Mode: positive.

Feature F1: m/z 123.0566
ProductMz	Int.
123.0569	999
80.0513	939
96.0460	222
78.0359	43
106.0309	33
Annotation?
Losses from the precursor: HCN to 96.0460, HNCO to 80.0513. tR 1.4 min.

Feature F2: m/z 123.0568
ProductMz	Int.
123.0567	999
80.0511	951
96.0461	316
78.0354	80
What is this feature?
Best ion formula, uncertain: C4H12O2P+. May be an in-source fragment. Much of the strong signal is not assigned to this ion. tR 1.4 min.

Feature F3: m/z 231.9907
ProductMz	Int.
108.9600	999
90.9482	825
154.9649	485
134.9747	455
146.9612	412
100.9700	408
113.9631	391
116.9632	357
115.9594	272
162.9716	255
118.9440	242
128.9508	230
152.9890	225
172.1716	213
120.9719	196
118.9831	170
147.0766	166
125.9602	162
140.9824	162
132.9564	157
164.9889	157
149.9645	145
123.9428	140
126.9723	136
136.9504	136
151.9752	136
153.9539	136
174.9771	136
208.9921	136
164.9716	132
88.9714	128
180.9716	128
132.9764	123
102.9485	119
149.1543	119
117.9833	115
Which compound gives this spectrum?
Reads as inorganic or metal-containing ion. A better scan would help confirm this. tR 1.4 min.

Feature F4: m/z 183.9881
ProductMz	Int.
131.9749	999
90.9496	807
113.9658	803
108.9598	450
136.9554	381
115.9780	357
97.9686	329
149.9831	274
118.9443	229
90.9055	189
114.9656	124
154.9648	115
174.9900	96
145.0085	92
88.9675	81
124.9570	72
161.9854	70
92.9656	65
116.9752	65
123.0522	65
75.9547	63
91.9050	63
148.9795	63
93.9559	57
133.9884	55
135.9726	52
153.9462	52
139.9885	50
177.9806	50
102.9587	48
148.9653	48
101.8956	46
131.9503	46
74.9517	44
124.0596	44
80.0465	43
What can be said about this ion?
Reads as inorganic or metal-containing ion. tR 1.2 min.

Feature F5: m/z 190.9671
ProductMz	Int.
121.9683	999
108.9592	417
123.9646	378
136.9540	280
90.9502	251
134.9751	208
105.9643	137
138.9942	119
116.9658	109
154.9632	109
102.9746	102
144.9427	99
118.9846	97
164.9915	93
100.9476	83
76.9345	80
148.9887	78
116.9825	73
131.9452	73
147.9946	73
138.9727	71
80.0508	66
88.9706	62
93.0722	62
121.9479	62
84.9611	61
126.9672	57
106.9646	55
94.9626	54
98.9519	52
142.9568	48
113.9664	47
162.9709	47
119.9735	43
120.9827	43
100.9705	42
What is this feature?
Reads as inorganic or metal-containing ion. tR 1.3 min.

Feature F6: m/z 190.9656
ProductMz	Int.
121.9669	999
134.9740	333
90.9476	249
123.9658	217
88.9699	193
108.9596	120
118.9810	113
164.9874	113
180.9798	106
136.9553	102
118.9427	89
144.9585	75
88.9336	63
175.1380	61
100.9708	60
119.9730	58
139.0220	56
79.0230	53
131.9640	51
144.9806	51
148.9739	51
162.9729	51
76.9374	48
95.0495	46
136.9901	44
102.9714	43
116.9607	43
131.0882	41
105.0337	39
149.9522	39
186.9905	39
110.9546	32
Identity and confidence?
Reads as inorganic or metal-containing ion. A better scan would help confirm this. tR 1.4 min.

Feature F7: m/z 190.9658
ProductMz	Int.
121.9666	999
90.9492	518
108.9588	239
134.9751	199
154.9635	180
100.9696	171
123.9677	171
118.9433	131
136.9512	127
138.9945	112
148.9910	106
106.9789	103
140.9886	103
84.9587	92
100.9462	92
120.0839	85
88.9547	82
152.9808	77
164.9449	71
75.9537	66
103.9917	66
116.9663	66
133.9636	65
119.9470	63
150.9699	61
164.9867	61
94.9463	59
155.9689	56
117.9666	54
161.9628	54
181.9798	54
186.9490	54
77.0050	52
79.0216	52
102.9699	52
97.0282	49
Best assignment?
Reads as inorganic or metal-containing ion. A better scan would help confirm this. tR 1.3 min.

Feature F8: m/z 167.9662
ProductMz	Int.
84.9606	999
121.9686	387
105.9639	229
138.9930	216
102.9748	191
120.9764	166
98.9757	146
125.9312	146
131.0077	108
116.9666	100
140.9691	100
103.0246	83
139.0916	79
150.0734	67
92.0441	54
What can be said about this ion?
Reads as inorganic or metal-containing ion. tR 1.2 min.

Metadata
Acquired on: maXis
This injection: run type: blank
Dataset: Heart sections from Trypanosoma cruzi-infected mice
